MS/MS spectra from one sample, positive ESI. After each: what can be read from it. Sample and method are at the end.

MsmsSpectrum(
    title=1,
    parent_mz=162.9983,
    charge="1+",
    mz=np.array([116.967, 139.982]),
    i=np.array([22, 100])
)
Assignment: Reads as inorganic or metal-containing ion. Elutes at 6.2 min.

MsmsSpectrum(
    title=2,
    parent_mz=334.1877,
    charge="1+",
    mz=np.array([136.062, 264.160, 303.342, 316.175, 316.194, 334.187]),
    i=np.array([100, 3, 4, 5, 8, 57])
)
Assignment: Candidate ion formulas, none certain: C16H24N5O3+ (score 0.81, explains 58%). If right, neutral C16H23N5O3, [M+H]+. By mass alone: 136.062 C5H6N5+. Commonly read as 136.062 (protonated adenine), though other structures fit. Elutes at 6.2 min.

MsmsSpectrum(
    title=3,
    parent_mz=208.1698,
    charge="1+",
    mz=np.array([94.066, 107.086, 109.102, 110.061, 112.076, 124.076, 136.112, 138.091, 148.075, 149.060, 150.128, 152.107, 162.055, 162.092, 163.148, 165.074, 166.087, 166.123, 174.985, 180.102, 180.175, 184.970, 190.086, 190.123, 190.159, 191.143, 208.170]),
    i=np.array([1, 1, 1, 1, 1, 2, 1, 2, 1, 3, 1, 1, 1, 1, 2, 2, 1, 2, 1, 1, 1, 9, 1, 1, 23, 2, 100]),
    ann=["", "", "", "C6H8NO+ (C7H14 lost)", "C6H10NO+ (C7H12 lost)", "C7H10NO+ (C6H12 lost)", "C9H14N+ (C4H8O lost)", "C8H12NO+ (C5H10 lost)", "", "", "C10H16N+ (C3H6O lost)", "", "", "", "C12H19+ (CH3NO lost)", "", "", "C10H16NO+ (C3H6 lost)", "", "", "", "", "", "", "C13H20N+ (H2O lost)", "C13H19O+ (NH3 lost)", "precursor"]
)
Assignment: Ion C13H22NO+, likely [M+H]+ of C13H21NO; structure open. Elutes at 6.2 min.

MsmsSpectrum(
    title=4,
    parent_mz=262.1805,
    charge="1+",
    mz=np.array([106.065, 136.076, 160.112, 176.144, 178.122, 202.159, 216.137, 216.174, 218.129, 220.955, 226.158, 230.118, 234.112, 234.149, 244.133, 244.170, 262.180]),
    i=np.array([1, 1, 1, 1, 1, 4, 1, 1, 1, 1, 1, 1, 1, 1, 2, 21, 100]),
    ann=["C7H8N+", "", "", "C12H18N+ (C4H6O2 lost)", "", "C14H20N+ (C2H4O2 lost)", "", "", "", "", "", "", "", "", "", "C16H22NO+ (H2O lost)", "precursor"]
)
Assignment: Ion C16H24NO2+, likely [M+H]+ of C16H23NO2; structure open. Elutes at 6.3 min.

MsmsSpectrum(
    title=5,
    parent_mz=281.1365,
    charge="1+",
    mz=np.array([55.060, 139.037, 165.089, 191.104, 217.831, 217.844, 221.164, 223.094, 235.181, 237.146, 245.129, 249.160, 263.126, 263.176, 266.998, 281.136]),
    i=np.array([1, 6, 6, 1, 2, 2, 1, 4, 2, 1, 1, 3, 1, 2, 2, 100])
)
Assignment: Unknown. Elutes at 6.4 min.

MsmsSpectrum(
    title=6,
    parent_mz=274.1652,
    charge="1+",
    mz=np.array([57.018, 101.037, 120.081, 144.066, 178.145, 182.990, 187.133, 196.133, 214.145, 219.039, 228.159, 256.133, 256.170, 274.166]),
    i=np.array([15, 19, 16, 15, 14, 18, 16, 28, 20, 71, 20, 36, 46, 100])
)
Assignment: Mass differences fit CH2O2 to 228.159, C2H4O2 to 214.145. By mass alone: 144.066 C6H10NO3+. Elutes at 6.5 min.

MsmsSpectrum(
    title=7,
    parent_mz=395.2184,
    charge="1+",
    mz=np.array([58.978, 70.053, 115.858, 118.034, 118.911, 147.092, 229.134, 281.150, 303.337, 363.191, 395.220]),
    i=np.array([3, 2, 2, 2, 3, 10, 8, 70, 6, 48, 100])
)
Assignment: Candidate ion formulas, none certain: C20H31N2O6+ (score 0.14, explains 72%). By mass alone: 147.092 C9H11N2+. Elutes at 6.5 min.

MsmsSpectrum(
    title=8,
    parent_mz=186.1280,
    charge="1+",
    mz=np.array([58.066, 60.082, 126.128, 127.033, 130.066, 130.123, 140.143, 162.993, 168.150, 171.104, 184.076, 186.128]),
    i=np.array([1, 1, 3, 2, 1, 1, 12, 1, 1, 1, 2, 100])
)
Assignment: By mass alone: 130.066 C9H8N+, 60.082 C3H10N+, 58.066 C3H8N+. Elutes at 6.5 min.

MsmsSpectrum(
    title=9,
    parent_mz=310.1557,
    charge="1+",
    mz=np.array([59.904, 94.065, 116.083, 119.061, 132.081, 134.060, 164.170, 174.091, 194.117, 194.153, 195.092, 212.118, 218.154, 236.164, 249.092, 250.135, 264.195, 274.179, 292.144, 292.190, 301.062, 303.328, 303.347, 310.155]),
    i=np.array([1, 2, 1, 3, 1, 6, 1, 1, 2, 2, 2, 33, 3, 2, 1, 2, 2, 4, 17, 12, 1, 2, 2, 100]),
    ann=["", "C6H8N+", "", "C7H7N2+", "", "C8H8NO+", "", "", "C11H16NO2+", "", "C13H11N2+", "C13H14N3+ (C5H6O2 lost)", "", "", "", "C16H16N3+ (C2H4O2 lost)", "", "", "", "", "", "", "", "precursor"]
)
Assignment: Ion C18H20N3O2+, likely [M+H]+ of C18H19N3O2; structure open. Class: Benzene and substituted derivatives. Elutes at 6.5 min.
Chance of each structure for C18H19N3O2 [M+H]+: CC(=O)CCC(=O)NC(=Nc1ccccc1)Nc1ccccc1 (in silico): 16% | none of these: 84%

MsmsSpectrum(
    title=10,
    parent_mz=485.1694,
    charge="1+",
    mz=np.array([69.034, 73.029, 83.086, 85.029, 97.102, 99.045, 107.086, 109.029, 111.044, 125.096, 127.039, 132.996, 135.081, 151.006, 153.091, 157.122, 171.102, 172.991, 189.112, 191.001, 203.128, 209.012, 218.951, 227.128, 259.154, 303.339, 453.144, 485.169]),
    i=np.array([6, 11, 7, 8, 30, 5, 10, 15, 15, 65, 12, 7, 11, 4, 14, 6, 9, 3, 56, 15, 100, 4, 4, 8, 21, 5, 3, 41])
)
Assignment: Candidate ion formulas, none certain: C19H33O12S+ (score 0.11, explains 100%). By mass alone: 135.081 C9H11O+, 127.039 C6H7O3+, 125.096 C8H13O+, 111.044 C6H7O2+, 109.029 C6H5O2+, 107.086 C8H11+, 97.102 C7H13+, 85.029 C4H5O2+, 83.086 C6H11+, 73.029 C3H5O2+, 69.034 C4H5O+. Elutes at 6.7 min.

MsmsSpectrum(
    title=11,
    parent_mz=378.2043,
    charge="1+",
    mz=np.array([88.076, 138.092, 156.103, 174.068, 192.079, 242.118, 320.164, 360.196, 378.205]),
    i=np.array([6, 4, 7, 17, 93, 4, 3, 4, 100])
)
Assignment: Candidate ion formulas, none certain: C17H33NO6P+ (score 0.68, explains 81%). If right, neutral C17H32NO6P, [M+H]+. Under C17H33NO6P+: fragment formulas: 192.079 C7H15NO3P+, 156.103 C8H14NO2+, 138.092 C8H12NO+, 88.076 C4H10NO+. Elutes at 6.7 min.

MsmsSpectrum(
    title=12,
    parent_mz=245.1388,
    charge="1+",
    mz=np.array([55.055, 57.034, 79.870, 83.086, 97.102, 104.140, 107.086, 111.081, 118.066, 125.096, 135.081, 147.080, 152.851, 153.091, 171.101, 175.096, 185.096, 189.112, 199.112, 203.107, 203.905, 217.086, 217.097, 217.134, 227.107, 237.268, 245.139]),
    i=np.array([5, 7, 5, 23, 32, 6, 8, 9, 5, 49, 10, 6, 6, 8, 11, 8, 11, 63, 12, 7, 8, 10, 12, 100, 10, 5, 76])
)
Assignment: Mass differences fit C6H10O5 to 83.086. By mass alone: 125.096 C8H13O+, 111.081 C7H11O+, 107.086 C8H11+, 97.102 C7H13+, 83.086 C6H11+, 57.034 C3H5O+. Elutes at 6.7 min.

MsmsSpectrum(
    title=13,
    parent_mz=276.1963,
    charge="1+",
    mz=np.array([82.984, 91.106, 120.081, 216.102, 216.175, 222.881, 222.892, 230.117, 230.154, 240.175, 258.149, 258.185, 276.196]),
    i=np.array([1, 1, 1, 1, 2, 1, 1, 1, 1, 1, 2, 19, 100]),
    ann=["", "", "C8H10N+", "", "C15H22N+ (C2H4O2 lost)", "", "", "", "", "C17H22N+ (2 H2O lost)", "", "C17H24NO+ (H2O lost)", "precursor"]
)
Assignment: Ion C17H26NO2+, likely [M+H]+ of C17H25NO2; structure open. Elutes at 6.8 min.
Chance of each structure for C17H25NO2 [M+H]+: Magellanine, CC1=CC(=O)C23CC4CN(C)CCC4C2C(O)CC3C1: 6% | CC1CC2CC(=O)C3CCCN4CCC5(C1)CC23C45O: 6% | none of these: 88%

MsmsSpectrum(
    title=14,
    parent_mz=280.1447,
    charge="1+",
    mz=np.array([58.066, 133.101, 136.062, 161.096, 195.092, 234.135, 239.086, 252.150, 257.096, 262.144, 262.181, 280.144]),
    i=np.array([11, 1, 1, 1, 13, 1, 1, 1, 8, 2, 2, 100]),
    ann=["C3H8N+", "C10H13+", "", "C11H13O+", "C13H11N2+ (C4H7NO lost)", "", "", "C16H18N3+ (CO lost)", "", "", "", "precursor"]
)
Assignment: Tentatively CN1CCN2c3ncccc3Cc3ccccc3C2C1=O (C17H17N3O, [M+H]+). Elutes at 6.8 min.
Chance of each structure for C17H17N3O [M+H]+: CN1CCN2c3ncccc3Cc3ccccc3C2C1=O: 52% | none of these: 48%

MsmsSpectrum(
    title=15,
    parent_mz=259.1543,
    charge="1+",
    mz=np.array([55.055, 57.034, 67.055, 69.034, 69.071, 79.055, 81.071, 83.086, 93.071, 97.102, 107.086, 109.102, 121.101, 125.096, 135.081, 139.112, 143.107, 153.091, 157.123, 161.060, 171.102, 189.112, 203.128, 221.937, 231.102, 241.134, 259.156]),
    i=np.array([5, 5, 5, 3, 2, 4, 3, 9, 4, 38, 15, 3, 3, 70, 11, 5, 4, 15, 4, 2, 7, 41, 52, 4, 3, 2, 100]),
    ann=["C4H7+", "C3H5O+", "C5H7+", "C4H5O+", "", "C6H7+", "C6H9+", "C6H11+", "C7H9+", "C7H13+", "C8H11+", "C8H13+", "C9H13+", "C8H13O+", "C9H11O+", "C9H15O+", "C8H15O2+", "C9H13O2+", "C9H17O2+", "", "C9H15O3+ (C4H8O2 lost)", "C9H17O4+ (C4H6O lost)", "C10H19O4+ (C3H4O lost)", "", "", "", "precursor"]
)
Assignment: Ion C13H23O5+, likely [M+H]+ of C13H22O5; structure open. Elutes at 6.9 min.
Chance of each structure for C13H22O5 [M+H]+: COC(=O)CCCCCCCC(=O)OCC1CO1 (in silico): 5% | 9-[(3-methyloxiran-2-yl)methoxy]-9-oxononanoic acid, CC1OC1COC(=O)CCCCCCCC(=O)O: 4% | 10-(oxiran-2-ylmethoxy)-10-oxodecanoic acid, O=C(O)CCCCCCCCC(=O)OCC1CO1: 3% | none of these: 88%

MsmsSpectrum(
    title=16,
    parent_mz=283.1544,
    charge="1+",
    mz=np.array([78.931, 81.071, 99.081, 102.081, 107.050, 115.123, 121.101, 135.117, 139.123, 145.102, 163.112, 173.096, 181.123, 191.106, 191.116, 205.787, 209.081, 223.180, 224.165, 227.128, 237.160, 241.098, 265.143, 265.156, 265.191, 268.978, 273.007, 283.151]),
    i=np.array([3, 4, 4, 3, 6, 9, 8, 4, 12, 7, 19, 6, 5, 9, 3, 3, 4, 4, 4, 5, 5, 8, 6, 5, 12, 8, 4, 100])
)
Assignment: Mass differences fit C6H10O5 to 121.101. By mass alone: 163.112 C11H15O+, 145.102 C11H13+, 139.123 C8H15N2+, 135.117 C10H15+, 121.101 C9H13+, 115.123 C6H15N2+, 107.050 C7H7O+, 99.081 C6H11O+, 81.071 C6H9+. Elutes at 6.9 min.

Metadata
Listed for the study as a whole: Synechococcus, environmental samples
Acquired on: Orbitrap QExactive HF
Preparation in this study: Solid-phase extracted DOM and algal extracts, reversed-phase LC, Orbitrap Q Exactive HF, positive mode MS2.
Material: algal extract
Project: DOM Interlab-LCMS 2021 - lab15
Keywords: DOM, Interlab Study
